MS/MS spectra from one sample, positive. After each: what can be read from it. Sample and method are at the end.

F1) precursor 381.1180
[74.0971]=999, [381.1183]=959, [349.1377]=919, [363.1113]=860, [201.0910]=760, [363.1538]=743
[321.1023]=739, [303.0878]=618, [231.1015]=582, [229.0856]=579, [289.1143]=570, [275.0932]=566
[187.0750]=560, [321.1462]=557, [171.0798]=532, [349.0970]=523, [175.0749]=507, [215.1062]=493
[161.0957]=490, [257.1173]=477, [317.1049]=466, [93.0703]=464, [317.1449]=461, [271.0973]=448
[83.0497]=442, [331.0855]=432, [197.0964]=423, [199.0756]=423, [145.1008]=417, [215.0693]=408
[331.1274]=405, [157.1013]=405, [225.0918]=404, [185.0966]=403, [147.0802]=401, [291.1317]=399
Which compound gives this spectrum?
Best ion formula, uncertain: C18H21O9+. This ion alone may not settle the call. Eluted at 181 s.

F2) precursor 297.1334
[269.1495]=999, [166.0865]=636, [265.1203]=454, [163.0755]=445 "C10H11O2+", [251.1380]=444, [191.0706]=420 "C11H11O3+"
[177.0908]=413 "C11H13O2+", [159.0804]=403 "C11H11O+", [135.0809]=401 "C9H11O+", [105.0702]=388 "C8H9+", [219.1021]=382 "C13H15O3+ loss of C2H6O3", [177.0547]=377 "C10H9O3+"
[119.0858]=371 "C9H11+", [173.0961]=366 "C12H13O+", [124.0757]=365, [233.1179]=349 "C14H17O3+ loss of CH2O2 + H2O", [149.0596]=335 "C9H9O2+", [201.0909]=334 "C13H13O2+ loss of C2H8O4"
[175.0752]=328 "C11H11O2+", [237.0754]=321, [121.0649]=318 "C8H9O+", [149.0964]=311 "C10H13O+", [252.1237]=307, [161.0957]=299 "C11H13O+"
[107.0859]=297 "C8H11+", [133.1012]=295 "C10H13+", [93.0701]=290 "C7H9+", [147.0811]=289 "C10H11O+", [191.1070]=286 "C12H15O2+", [279.1306]=285
[131.0859]=272 "C10H11+", [187.0748]=259, [165.0905]=246 "C10H13O2+", [123.0803]=238 "C8H11O+", [95.0498]=237 "C6H7O+", [153.0547]=237 "C8H9O3+"
Best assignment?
Best ion formula, uncertain: C15H21O6+. Eluted at 194 s.

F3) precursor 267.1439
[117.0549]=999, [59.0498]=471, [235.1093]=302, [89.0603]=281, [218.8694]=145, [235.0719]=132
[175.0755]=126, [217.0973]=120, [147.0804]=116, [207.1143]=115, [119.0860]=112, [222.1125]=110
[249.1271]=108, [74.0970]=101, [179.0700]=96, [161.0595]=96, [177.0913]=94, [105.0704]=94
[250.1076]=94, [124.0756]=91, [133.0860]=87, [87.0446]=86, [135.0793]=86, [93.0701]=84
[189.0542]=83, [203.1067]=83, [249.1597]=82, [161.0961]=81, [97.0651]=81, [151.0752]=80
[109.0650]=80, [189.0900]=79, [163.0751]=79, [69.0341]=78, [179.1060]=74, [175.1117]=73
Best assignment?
Low-mass fragments fit 133.0860 C6H13O3+, 124.0756 C7H10NO+, 117.0549 C5H9O3+, 89.0603 C4H9O2+, 87.0446 C4H7O2+, 74.0970 C4H12N+, 69.0341 C4H5O+, 59.0498 C3H7O+. Commonly read as 89.0603 (polyethylene glycol unit), though other structures fit. Formula: undetermined. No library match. Eluted at 155 s.

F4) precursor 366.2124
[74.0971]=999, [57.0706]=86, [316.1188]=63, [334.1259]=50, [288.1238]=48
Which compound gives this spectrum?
Low-mass fragments fit 74.0971 C4H12N+. Formula candidates: C16H32NO8+ (score 0.26, explains 37%). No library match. Eluted at 187 s.

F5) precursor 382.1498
[74.0970]=999 "C4H12N+", [364.1403]=177 "C18H22NO7+ loss of H2O", [382.1484]=173 "precursor", [304.1185]=166 "C16H18NO5+ loss of C2H6O3", [272.0928]=104 "C15H14NO4+", [244.0976]=104 "C14H14NO3+"
[57.0707]=95 "C4H9+", [276.1234]=91 "C15H18NO4+", [290.1042]=90, [161.0956]=83 "C11H13O+", [215.1070]=83 "C14H15O2+", [232.0965]=82 "C13H14NO3+"
[336.1486]=81, [99.0444]=81 "C5H7O2+", [178.1216]=79, [308.1153]=79, [305.1138]=78, [201.0909]=76 "C13H13O2+"
[318.0969]=75, [135.0811]=75 "C9H11O+", [206.0804]=75, [350.1261]=74, [113.0238]=74 "C5H5O3+", [332.1132]=74 "C17H18NO6+ loss of CH6O2"
[87.0440]=72 "C4H7O2+", [109.0653]=72 "C7H9O+", [110.0604]=71 "C6H8NO+", [258.1135]=71 "C15H16NO3+", [145.1019]=70 "C11H13+", [93.0705]=70 "C7H9+"
[70.0655]=70 "C4H8N+", [258.0808]=70, [121.0647]=68 "C8H9O+", [286.1091]=68 "C16H16NO4+ loss of C2H8O4", [178.0851]=68, [262.1070]=68
Which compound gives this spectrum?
Best ion formula, uncertain: C18H24NO8+. This ion alone may not settle the call. Eluted at 188 s.

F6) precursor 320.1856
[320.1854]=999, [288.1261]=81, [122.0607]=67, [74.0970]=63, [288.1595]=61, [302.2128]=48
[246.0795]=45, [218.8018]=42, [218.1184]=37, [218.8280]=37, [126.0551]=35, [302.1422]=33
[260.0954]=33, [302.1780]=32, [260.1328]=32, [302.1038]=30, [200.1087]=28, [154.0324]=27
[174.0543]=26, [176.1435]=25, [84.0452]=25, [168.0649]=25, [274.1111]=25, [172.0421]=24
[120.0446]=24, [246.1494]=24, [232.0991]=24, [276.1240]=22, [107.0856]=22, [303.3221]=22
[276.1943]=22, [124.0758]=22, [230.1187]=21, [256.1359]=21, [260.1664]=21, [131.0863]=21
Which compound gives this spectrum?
Best ion formula, uncertain: C18H26NO4+. Eluted at 182 s.

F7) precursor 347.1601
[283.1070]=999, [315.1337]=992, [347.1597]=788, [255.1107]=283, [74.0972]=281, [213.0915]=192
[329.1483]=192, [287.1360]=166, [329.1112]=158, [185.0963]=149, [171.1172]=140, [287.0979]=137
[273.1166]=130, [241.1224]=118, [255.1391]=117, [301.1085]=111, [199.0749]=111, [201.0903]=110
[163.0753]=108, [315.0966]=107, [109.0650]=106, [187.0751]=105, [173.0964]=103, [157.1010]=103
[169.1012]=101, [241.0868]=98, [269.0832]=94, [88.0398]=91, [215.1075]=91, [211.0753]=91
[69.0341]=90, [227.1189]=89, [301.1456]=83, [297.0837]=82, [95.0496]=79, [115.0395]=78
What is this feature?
Ion C18H23N2O5+, likely [M+H]+ of C18H22N2O5; structure open. Eluted at 194 s.

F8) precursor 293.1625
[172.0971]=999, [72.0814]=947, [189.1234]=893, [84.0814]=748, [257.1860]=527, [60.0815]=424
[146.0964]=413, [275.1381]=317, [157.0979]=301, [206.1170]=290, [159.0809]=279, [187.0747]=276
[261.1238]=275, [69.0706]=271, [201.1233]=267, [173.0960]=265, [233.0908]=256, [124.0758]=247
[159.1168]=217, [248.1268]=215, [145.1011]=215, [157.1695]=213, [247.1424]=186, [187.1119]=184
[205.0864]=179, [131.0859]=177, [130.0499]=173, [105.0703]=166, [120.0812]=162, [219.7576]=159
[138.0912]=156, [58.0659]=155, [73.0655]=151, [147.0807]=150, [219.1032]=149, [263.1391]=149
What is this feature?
Mass differences fit HCl to 257.1860. Low-mass fragments fit 172.0971 C8H14NO3+, 159.1168 C12H15+, 157.0979 C7H13N2O2+, 146.0964 C10H12N+, 145.1011 C11H13+, 131.0859 C10H11+, 130.0499 C5H8NO3+, 124.0758 C7H10NO+, 120.0812 C8H10N+, 105.0703 C8H9+, 84.0814 C5H10N+, 73.0655 C4H9O+, 72.0814 C4H10N+. Commonly read as 120.0812 (phenylalanine immonium), 84.0814 (lysine or pipecolate immonium), though other structures fit. Formula: undetermined. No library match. Eluted at 191 s.

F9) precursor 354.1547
[74.0971]=999 "C4H12N+", [354.1527]=192 "precursor", [276.1250]=126, [101.0600]=117 "C5H9O2+", [57.0705]=115 "C4H9+", [336.1078]=114
[280.1548]=113 "C15H22NO4+ loss of C2H2O3", [262.1068]=111, [336.1467]=106, [180.1385]=105 "C11H18NO+", [119.0855]=104 "C9H11+", [88.0398]=103 "C3H6NO2+"
[290.1028]=101 "C15H16NO5+ loss of C2H8O2", [336.2181]=96, [276.0886]=95, [294.0969]=94, [70.0656]=93 "C4H8N+", [232.0964]=91
[262.0712]=88, [202.0863]=87 "C12H12NO2+", [304.1193]=85 "C16H18NO5+ loss of CH6O2", [190.0857]=83, [124.0763]=81 "C7H10NO+", [308.1125]=76
[123.0811]=75 "C8H11O+", [59.0499]=75 "C3H7O+", [322.1294]=74 "C16H20NO6+ loss of CH4O", [248.0919]=74 "C13H14NO4+", [145.1013]=72 "C11H13+", [85.0288]=72 "C4H5O2+"
[244.0994]=71, [220.0972]=69 "C12H14NO3+", [294.1706]=69, [161.0966]=67 "C11H13O+", [60.0448]=66 "C2H6NO+", [294.1341]=63 "C15H20NO5+ loss of C2H4O2"
Annotation?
Ion C17H24NO7+, likely [M+H]+ of C17H23NO7; structure open. Eluted at 182 s.

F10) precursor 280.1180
[280.1184]=999 "precursor", [266.1016]=940, [248.0919]=817 "C13H14NO4+ loss of CH4O", [248.1279]=352, [80.0502]=339 "C5H6N+", [220.0959]=300
[217.8756]=250, [262.1083]=244 "C14H16NO4+ loss of H2O", [262.1446]=243, [95.0862]=230 "C7H11+", [119.0857]=192 "C9H11+", [202.1227]=188 "C13H16NO+ loss of CH2O4"
[220.1333]=179, [145.1011]=179 "C11H13+", [206.1182]=166 "C12H16NO2+ loss of C2H2O3", [174.1274]=162 "C12H16N+", [192.1026]=152 "C11H14NO2+ loss of C3H4O3", [174.0916]=145 "C11H12NO+"
[74.0971]=144 "C4H12N+", [234.1142]=142, [206.0822]=136 "C11H12NO3+ loss of C3H6O2", [202.0874]=125 "C12H12NO2+ loss of C2H6O3", [133.1011]=121 "C10H13+", [230.0822]=120 "C13H12NO3+ loss of CH6O2"
[216.1029]=116 "C13H14NO2+ loss of CH2O2 + H2O", [220.0603]=110 "C11H10NO4+ loss of C3H8O", [160.0738]=101, [149.0959]=99 "C10H13O+", [234.1492]=98, [262.1785]=96
[248.0628]=94, [188.1078]=93 "C12H14NO+ loss of C2H4O4", [176.1066]=92 "C11H14NO+", [234.0773]=88 "C12H12NO4+ loss of C2H6O", [135.0809]=87 "C9H11O+", [88.0399]=86 "C3H6NO2+"
Annotation?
Best ion formula, uncertain: C14H18NO5+. Eluted at 202 s.

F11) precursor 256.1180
[224.0916]=999 "C11H14NO4+ loss of CH4O", [196.0967]=641 "C10H14NO3+ loss of C2H4O2", [150.0552]=522 "C8H8NO2+", [238.1804]=522, [182.0814]=499 "C9H12NO3+ loss of C3H6O2", [74.0606]=487 "C3H8NO+"
[256.1167]=454 "precursor", [100.0760]=406 "C5H10NO+", [107.0857]=347 "C8H11+", [164.0703]=217 "C9H10NO2+ loss of C3H8O3", [192.0655]=200 "C10H10NO3+ loss of C2H8O2", [136.0753]=172 "C8H10NO+"
[122.0602]=157 "C7H8NO+", [147.1166]=151 "C11H15+", [82.0654]=146 "C5H8N+", [218.9749]=140, [168.1020]=139 "C9H14NO2+ loss of C3H4O3", [70.0657]=137 "C4H8N+"
[101.0604]=132 "C5H9O2+", [164.1070]=125 "C10H14NO+ loss of C2H4O4", [138.1279]=122 "C9H16N+", [206.0814]=120 "C11H12NO3+ loss of CH6O2", [196.0610]=119 "C9H10NO4+ loss of C3H8O", [109.0651]=100 "C7H9O+"
[119.0861]=98 "C9H11+", [69.0345]=93 "C4H5O+", [95.0859]=92 "C7H11+", [210.1137]=90 "C11H16NO3+ loss of CH2O2", [121.0651]=90 "C8H9O+", [164.0341]=89
[178.0861]=89 "C10H12NO2+ loss of C2H6O3", [206.0444]=88, [96.0448]=88 "C5H6NO+", [93.0702]=84 "C7H9+", [81.0703]=84 "C6H9+", [136.0396]=84 "C7H6NO2+"
Annotation?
Ion C12H18NO5+, likely [M+H]+ of C12H17NO5; structure open. Eluted at 171 s.

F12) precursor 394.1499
[74.0971]=999 "C4H12N+", [376.1389]=652 "C19H22NO7+ loss of H2O", [394.1466]=265 "precursor", [362.1262]=244, [316.1215]=213, [303.3132]=173
[234.1496]=159 "C14H20NO2+", [102.0553]=140 "C4H8NO2+", [376.2153]=133, [330.1362]=124, [270.1153]=122, [288.0893]=117
[274.1111]=116, [95.0862]=112 "C7H11+", [109.0653]=111 "C7H9O+", [57.0704]=110 "C4H9+", [70.0655]=110 "C4H8N+", [145.1005]=107
[284.0963]=107, [376.0959]=102, [168.0656]=101 "C8H10NO3+", [302.1064]=101, [84.0812]=100 "C5H10N+", [128.0705]=100 "C6H10NO2+"
[164.0687]=98, [344.9153]=97, [272.0967]=96, [256.0981]=94 "C15H14NO3+", [122.0600]=94 "C7H8NO+", [138.0553]=93 "C7H8NO2+"
[83.0497]=88 "C5H7O+", [156.1048]=88, [124.0754]=85 "C7H10NO+", [189.0892]=85, [59.0500]=85 "C3H7O+", [85.0543]=83
What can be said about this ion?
Best ion formula, uncertain: C19H24NO8+. Eluted at 199 s.

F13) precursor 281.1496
[281.1503]=999 "precursor", [207.0785]=260, [124.0760]=228 "C7H10NO+", [236.1274]=200, [249.1246]=200 "C13H17N2O3+ loss of CH4O", [175.0752]=170 "C11H11O2+"
[208.1332]=167 "C12H18NO2+ loss of C2H3NO2", [249.0873]=164, [147.0808]=155 "C10H11O+", [161.0590]=154, [253.1544]=143, [203.0678]=138
[217.0861]=130 "C13H13O3+ loss of CH8N2O", [119.0862]=130 "C9H11+", [161.0962]=127 "C11H13O+", [122.0606]=125 "C7H8NO+", [177.0909]=122 "C11H13O2+", [189.0916]=120 "C12H13O2+ loss of C2H8N2O2"
[96.0811]=120 "C6H10N+", [263.1392]=115 "C14H19N2O3+ loss of H2O", [235.1435]=109, [221.0916]=104, [263.0991]=101, [165.0914]=100 "C10H13O2+"
[133.1014]=94 "C10H13+", [217.9882]=93, [221.1283]=93 "C12H17N2O2+ loss of C2H4O2", [175.1123]=93 "C12H15O+", [105.0703]=92 "C8H9+", [69.0341]=91 "C4H5O+"
[190.1228]=91 "C12H16NO+ loss of C2H5NO3", [203.1073]=85 "C13H15O2+ loss of CH6N2O2", [204.1026]=83 "C12H14NO2+ loss of C2H7NO2", [151.0755]=83 "C9H11O2+", [235.0980]=82 "C13H15O4+ loss of CH6N2", [145.1014]=78 "C11H13+"
What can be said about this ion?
Best ion formula, uncertain: C14H21N2O4+. Eluted at 183 s.

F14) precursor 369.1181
[74.0969]=999, [337.1396]=518, [175.0760]=501 "C11H11O2+", [351.1548]=478, [159.0801]=472 "C11H11O+", [291.0911]=455
[309.1053]=453, [203.1060]=451, [177.0907]=441 "C11H13O2+", [319.1290]=441, [147.0809]=425 "C10H11O+", [69.0340]=423 "C4H5O+"
[137.0597]=411 "C8H9O2+", [173.0962]=404 "C12H13O+", [95.0498]=396 "C6H7O+", [333.1382]=394, [203.0701]=382 "C12H11O3+", [151.0755]=382 "C9H11O2+"
[189.0911]=379 "C12H13O2+", [175.1114]=374 "C12H15O+", [135.0805]=371 "C9H11O+", [145.1014]=364 "C11H13+", [255.1018]=355 "C16H15O3+", [171.1164]=347 "C13H15+"
[83.0496]=347 "C5H7O+", [191.1063]=337 "C12H15O2+", [105.0702]=330 "C8H9+", [263.1363]=329, [164.0703]=327, [199.1116]=325 "C14H15O+"
[168.0650]=323, [122.0599]=321, [121.0645]=321 "C8H9O+", [249.0828]=320, [295.1293]=316, [182.0811]=314
Identity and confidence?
Best ion formula, uncertain: C17H21O9+. Eluted at 176 s.

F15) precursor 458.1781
[152.0567]=999, [202.0861]=742 "C12H12NO2+", [263.0890]=603 "C10H11N6O3+", [179.0703]=507 "C10H11O3+", [136.0760]=502 "C8H10NO+", [74.0970]=380 "C4H12N+"
[218.0671]=336, [137.0600]=327 "C8H9O2+", [196.0960]=309 "C8H12N4O2+•", [440.1671]=276, [261.1230]=218 "C12H15N5O2+•", [84.0449]=204 "C4H6NO+"
[246.0634]=190 "C10H8N5O3+", [234.1129]=173 "C13H16NO3+", [262.1071]=130 "C12H14N4O3+•", [119.0490]=98 "C8H7O+", [147.0441]=86 "C9H7O2+", [190.0723]=77
[201.1025]=71 "C12H13N2O+", [281.7020]=59, [408.1394]=55, [57.0708]=54 "C4H9+", [143.0710]=53 "C7H11O3+", [293.1554]=52
[202.1075]=51 "C9H16NO4+", [149.1705]=50
Which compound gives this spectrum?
Ion C20H24N7O6+, likely [M+H]+ of C20H23N7O6; structure open. Class: Carboxylic acids and derivatives. Eluted at 135 s.

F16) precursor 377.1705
[377.1697]=999 "precursor", [345.1470]=560, [317.1498]=307 "C17H21N2O4+ loss of C2H4O2", [74.0972]=268 "C4H12N+", [359.1613]=144 "C19H23N2O5+ loss of H2O", [317.1089]=143
[134.0603]=140 "C8H8NO+", [359.1183]=124, [331.1232]=119, [194.0815]=118 "C10H12NO3+", [159.0802]=111 "C11H11O+", [93.0705]=107 "C7H9+"
[303.3416]=94, [131.0854]=94 "C10H11+", [299.1004]=93, [295.1325]=93, [111.0440]=92 "C6H7O2+", [213.0914]=91 "C14H13O2+"
[345.1053]=88, [215.1062]=87, [122.0594]=86 "C7H8NO+", [95.0494]=86 "C6H7O+", [303.1272]=86, [235.1083]=83 "C12H15N2O3+"
[257.1209]=83, [161.0608]=78 "C10H9O2+", [271.1027]=78, [313.1143]=78, [243.1063]=77, [203.0685]=76
[135.0812]=76 "C9H11O+", [173.0961]=75 "C12H13O+", [147.0806]=74 "C10H11O+", [225.1261]=73, [171.1172]=72 "C13H15+", [253.0909]=72
Identity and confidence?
Best ion formula, uncertain: C19H25N2O6+. Eluted at 165 s.

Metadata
Source given for the study: environmental samples
Instrument: Q Exactive HF
Preparation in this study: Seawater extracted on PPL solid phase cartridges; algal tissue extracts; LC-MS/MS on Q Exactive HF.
Setting: kelp forest site 1
Extract: PPL solid phase extraction
Water position: Mid_water
Material: seawater dissolved organic matter
Dataset: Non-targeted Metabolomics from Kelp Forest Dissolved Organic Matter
